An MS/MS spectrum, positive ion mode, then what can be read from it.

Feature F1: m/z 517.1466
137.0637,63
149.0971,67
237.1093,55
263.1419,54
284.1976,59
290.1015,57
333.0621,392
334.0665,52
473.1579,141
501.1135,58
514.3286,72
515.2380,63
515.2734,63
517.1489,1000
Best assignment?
Mass differences fit CO2 to 473.1579. Low-mass fragments fit 149.0971 C10H13O+. Elutes at 3.9 min.

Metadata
Organism: Rhinoceros unicornis
Mass spectrometer: maXis
Study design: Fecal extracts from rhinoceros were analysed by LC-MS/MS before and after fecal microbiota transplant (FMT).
Method: maXis C18 UHPLC positive
Material: feces
Extract: methanol
Data set: SD Zoo - Rhino FMT - Maxis
